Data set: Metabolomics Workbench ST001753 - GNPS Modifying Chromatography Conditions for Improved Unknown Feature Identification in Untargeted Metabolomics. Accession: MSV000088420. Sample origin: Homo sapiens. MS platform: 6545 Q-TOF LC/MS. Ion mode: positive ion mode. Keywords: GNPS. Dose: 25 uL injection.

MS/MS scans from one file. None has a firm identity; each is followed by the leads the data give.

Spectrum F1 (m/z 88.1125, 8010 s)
46.0654:10000 = C2H8N+
43.0545:4636 = C3H7+
41.0392:2837 = C3H5+
44.0497:1620 = C2H6N+
88.1119:1508 = C5H14N+ precursor
60.0816:659 = C3H10N+
58.0655:629 = C3H8N+
59.9309:428
Ion C5H14N+, likely [M+H]+ of C5H13N; structure open. Likely class: Organonitrogen compounds.
Structure candidates for C5H13N [M+H]+, most likely first: N-ethylpropan-1-amine, CCCNCC 0.16; N,N-dimethylpropan-1-amine, CCCN(C)C 0.08; N-ethylpropan-2-amine, CCNC(C)C 0.04; methanidyl-methyl-propan-2-ylazanium, [CH2-][NH+](C)C(C)C 0.03; none of these 0.69

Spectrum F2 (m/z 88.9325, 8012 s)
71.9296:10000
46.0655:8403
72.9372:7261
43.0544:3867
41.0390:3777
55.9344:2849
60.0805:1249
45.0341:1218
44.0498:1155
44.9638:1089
Reads as iron adduct ion (FeHO2+).

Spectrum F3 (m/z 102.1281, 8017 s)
58.0653:10000 = C3H8N+
102.1273:6060 = C6H16N+ precursor
74.0965:5083 = C4H12N+
46.0657:4624 = C2H8N+
72.0809:2209 = C4H10N+
57.9339:679
44.0493:669 = C2H6N+
41.0393:598 = C3H5+
57.0707:593 = C4H9+
[M+H]+ of C6H15N, probably Triethylamine, CCN(CC)CC. Likely class: Organonitrogen compounds.
Structure candidates for C6H15N [M+H]+, most likely first: Triethylamine, CCN(CC)CC 0.80; none of these 0.20

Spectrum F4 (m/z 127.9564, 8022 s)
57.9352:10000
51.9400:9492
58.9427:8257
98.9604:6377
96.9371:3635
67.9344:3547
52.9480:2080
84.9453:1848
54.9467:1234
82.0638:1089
Reads as inorganic or metal-containing ion.

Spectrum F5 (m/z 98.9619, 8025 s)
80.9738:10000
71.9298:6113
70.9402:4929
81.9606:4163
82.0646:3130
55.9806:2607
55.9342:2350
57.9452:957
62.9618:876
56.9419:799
Reads as inorganic or metal-containing ion.

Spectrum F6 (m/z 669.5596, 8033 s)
669.5566:10000 = C45H74NaO2+ precursor
301.2131:1737 = C18H30NaO2+
46.0650:554
369.3495:248
201.1633:233 = C15H21+
303.2279:176
425.3184:168
594.2173:119
599.4896:107
637.0746:105
Likely the lipid CE 18:3 (C45H74O2, [M+Na]+).

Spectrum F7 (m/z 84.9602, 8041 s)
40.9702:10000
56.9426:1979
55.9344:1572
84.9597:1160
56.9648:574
Reads as inorganic or metal-containing ion.

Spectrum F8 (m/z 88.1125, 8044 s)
46.0656:10000 = C2H8N+
43.0546:5435 = C3H7+
41.0388:3091 = C3H5+
44.0501:1754 = C2H6N+
88.1124:992 = C5H14N+ precursor
60.0817:784 = C3H10N+
Ion C5H14N+, likely [M+H]+ of C5H13N; structure open. Likely class: Organonitrogen compounds.
Structure candidates for C5H13N [M+H]+, most likely first: N-ethylpropan-1-amine, CCCNCC 0.16; N,N-dimethylpropan-1-amine, CCCN(C)C 0.08; N-ethylpropan-2-amine, CCNC(C)C 0.04; methanidyl-methyl-propan-2-ylazanium, [CH2-][NH+](C)C(C)C 0.03; none of these 0.69

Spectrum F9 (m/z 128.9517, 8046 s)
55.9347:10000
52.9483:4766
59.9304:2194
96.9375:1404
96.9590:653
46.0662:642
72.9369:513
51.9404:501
Reads as inorganic or metal-containing ion.

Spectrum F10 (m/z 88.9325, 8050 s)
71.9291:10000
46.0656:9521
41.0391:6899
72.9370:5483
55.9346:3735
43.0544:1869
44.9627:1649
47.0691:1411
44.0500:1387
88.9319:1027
Reads as iron adduct ion (FeHO2+).

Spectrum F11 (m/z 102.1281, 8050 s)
58.0652:10000 = C3H8N+
74.0964:5850 = C4H12N+
46.0658:4106 = C2H8N+
102.1275:3618 = C6H16N+ precursor
41.0392:1083 = C3H5+
72.0807:934 = C4H10N+
44.0498:836 = C2H6N+
71.9511:464
57.9340:421
[M+H]+ of C6H15N, probably Triethylamine, CCN(CC)CC. Likely class: Organonitrogen compounds.
Structure candidates for C6H15N [M+H]+, most likely first: Triethylamine, CCN(CC)CC 0.80; none of these 0.20

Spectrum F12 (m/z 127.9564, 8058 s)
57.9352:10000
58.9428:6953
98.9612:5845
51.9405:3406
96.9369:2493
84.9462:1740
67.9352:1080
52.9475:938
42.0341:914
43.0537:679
Reads as inorganic or metal-containing ion.

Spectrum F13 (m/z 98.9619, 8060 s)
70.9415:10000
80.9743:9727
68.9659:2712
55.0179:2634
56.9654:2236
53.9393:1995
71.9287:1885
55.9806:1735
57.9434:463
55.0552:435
Reads as inorganic or metal-containing ion.

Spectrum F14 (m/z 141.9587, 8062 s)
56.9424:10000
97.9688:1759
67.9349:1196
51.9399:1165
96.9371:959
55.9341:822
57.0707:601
Reads as inorganic or metal-containing ion.

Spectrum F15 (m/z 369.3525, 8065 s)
147.1173:10000 = C11H15+
175.1472:7041 = C13H19+
123.1154:5825
95.0850:5610 = C7H11+
109.1007:5488 = C8H13+
369.3500:4883 = C27H45+ precursor
135.1167:4844 = C10H15+
81.0695:4214 = C6H9+
133.1005:3872 = C10H13+
69.0697:3416 = C5H9+
Tentatively 5-beta-cholestan-3-beta,6-beta-diol, CC(C)CCCC(C)C1CCC2C3CC(O)C4CC(O)CCC4(C)C3CCC12C or a related isomer (C27H48O2, [M+H-2H2O]+). Likely class: Steroids and steroid derivatives.
Structure candidates, most likely first: Cholesterol, CC(C)CCCC(C)C1CCC2C3CC=C4CC(O)CCC4(C)C3CCC12C as [M+H-H2O]+ 0.30; 5-beta-cholestan-3-beta,6-beta-diol, CC(C)CCCC(C)C1CCC2C3CC(O)C4CC(O)CCC4(C)C3CCC12C as [M+H-2H2O]+ 0.05; none of these 0.65

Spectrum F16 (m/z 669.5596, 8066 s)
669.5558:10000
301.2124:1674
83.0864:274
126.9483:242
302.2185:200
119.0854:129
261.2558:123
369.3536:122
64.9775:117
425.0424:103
Best ion formula, uncertain: C45H74NaO2+.

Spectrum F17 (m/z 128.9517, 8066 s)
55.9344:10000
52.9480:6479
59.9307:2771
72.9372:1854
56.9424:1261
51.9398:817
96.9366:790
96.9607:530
Reads as inorganic or metal-containing ion.

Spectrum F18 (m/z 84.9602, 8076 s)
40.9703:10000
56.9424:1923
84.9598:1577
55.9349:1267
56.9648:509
Reads as inorganic or metal-containing ion.

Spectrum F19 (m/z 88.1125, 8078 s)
46.0655:10000 = C2H8N+
43.0547:4436 = C3H7+
41.0386:2830 = C3H5+
88.1112:854 = C5H14N+ precursor
55.9344:790
44.0495:604 = C2H6N+
60.0800:571 = C3H10N+
55.9577:496
Ion C5H14N+, likely [M+H]+ of C5H13N; structure open. Likely class: Organonitrogen compounds.
Structure candidates for C5H13N [M+H]+, most likely first: N-ethylpropan-1-amine, CCCNCC 0.16; N,N-dimethylpropan-1-amine, CCCN(C)C 0.08; N-ethylpropan-2-amine, CCNC(C)C 0.04; methanidyl-methyl-propan-2-ylazanium, [CH2-][NH+](C)C(C)C 0.03; none of these 0.69

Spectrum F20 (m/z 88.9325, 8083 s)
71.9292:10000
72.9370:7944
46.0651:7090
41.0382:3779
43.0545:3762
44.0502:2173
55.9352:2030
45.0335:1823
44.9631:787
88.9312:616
Reads as iron adduct ion (FeHO2+).

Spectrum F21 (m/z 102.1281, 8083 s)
58.0654:10000 = C3H8N+
46.0652:4011 = C2H8N+
102.1270:3855 = C6H16N+ precursor
74.0965:2612 = C4H12N+
44.0495:952 = C2H6N+
41.0388:924 = C3H5+
72.0804:784 = C4H10N+
[M+H]+ of C6H15N, probably Triethylamine, CCN(CC)CC. Likely class: Organonitrogen compounds.
Structure candidates for C6H15N [M+H]+, most likely first: Triethylamine, CCN(CC)CC 0.80; none of these 0.20

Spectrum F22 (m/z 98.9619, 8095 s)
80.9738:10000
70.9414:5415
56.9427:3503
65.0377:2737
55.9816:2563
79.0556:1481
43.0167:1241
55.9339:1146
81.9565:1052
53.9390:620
Reads as inorganic or metal-containing ion.

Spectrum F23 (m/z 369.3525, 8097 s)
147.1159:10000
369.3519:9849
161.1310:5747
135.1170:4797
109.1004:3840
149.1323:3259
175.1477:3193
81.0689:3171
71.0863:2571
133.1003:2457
Fragments with one fitting formula: 149.1323 C11H17+, 135.1170 C10H15+.

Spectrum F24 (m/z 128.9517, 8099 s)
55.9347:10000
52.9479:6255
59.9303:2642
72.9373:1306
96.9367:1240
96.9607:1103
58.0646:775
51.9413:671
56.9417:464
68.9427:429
Reads as inorganic or metal-containing ion.

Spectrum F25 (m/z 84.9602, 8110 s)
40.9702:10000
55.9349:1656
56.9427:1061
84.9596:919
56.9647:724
Reads as inorganic or metal-containing ion.

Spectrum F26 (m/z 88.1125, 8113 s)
46.0655:10000 = C2H8N+
41.0386:4941 = C3H5+
43.0545:4385 = C3H7+
88.1123:1750 = C5H14N+ precursor
44.0498:1486 = C2H6N+
55.9567:598
58.0648:573 = C3H8N+
60.0809:489 = C3H10N+
59.9307:449
Ion C5H14N+, likely [M+H]+ of C5H13N; structure open. Likely class: Organonitrogen compounds.
Structure candidates for C5H13N [M+H]+, most likely first: N-ethylpropan-1-amine, CCCNCC 0.16; N,N-dimethylpropan-1-amine, CCCN(C)C 0.08; N-ethylpropan-2-amine, CCNC(C)C 0.04; methanidyl-methyl-propan-2-ylazanium, [CH2-][NH+](C)C(C)C 0.03; none of these 0.69

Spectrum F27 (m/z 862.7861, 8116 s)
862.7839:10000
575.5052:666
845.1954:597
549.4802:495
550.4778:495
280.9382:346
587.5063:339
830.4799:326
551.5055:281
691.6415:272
Best ion formula, uncertain: C54H104NO6+.

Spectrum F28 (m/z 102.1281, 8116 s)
58.0653:10000 = C3H8N+
46.0651:4868 = C2H8N+
74.0963:4321 = C4H12N+
102.1273:4319 = C6H16N+ precursor
72.0809:2499 = C4H10N+
44.0500:1694 = C2H6N+
57.0695:1172 = C4H9+
41.0385:777 = C3H5+
57.9339:445
[M+H]+ of C6H15N, probably Triethylamine, CCN(CC)CC. Likely class: Organonitrogen compounds.
Structure candidates for C6H15N [M+H]+, most likely first: Triethylamine, CCN(CC)CC 0.80; none of these 0.20

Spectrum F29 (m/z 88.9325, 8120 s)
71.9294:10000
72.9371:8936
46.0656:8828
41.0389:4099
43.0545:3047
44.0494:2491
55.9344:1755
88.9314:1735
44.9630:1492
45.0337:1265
Reads as iron adduct ion (FeHO2+).

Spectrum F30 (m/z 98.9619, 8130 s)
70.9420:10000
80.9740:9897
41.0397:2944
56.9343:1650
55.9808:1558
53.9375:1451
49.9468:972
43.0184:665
Reads as inorganic or metal-containing ion.

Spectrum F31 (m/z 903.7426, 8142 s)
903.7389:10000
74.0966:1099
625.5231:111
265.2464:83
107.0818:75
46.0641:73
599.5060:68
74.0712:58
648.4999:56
Ion formula C57H100NaO6+; adduct and structure open. Another ion of the same compound would help confirm this.

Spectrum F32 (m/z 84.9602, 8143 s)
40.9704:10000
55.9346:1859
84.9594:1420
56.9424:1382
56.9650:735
Reads as inorganic or metal-containing ion.

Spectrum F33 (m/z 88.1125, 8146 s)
46.0655:10000 = C2H8N+
43.0546:5532 = C3H7+
41.0388:3521 = C3H5+
60.0808:1025 = C3H10N+
44.0503:893 = C2H6N+
88.1112:704 = C5H14N+ precursor
55.9345:482
Ion C5H14N+, likely [M+H]+ of C5H13N; structure open. Likely class: Organonitrogen compounds.
Structure candidates for C5H13N [M+H]+, most likely first: N-ethylpropan-1-amine, CCCNCC 0.16; N,N-dimethylpropan-1-amine, CCCN(C)C 0.08; N-ethylpropan-2-amine, CCNC(C)C 0.04; methanidyl-methyl-propan-2-ylazanium, [CH2-][NH+](C)C(C)C 0.03; none of these 0.69

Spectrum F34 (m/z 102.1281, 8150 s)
58.0650:10000 = C3H8N+
46.0653:7319 = C2H8N+
74.0961:5596 = C4H12N+
102.1279:4529 = C6H16N+ precursor
72.0807:2588 = C4H10N+
44.0498:1945 = C2H6N+
41.0385:1332 = C3H5+
57.0708:622 = C4H9+
57.9353:530
73.9329:441
[M+H]+ of C6H15N, probably Triethylamine, CCN(CC)CC. Likely class: Organonitrogen compounds.
Structure candidates for C6H15N [M+H]+, most likely first: Triethylamine, CCN(CC)CC 0.80; none of these 0.20
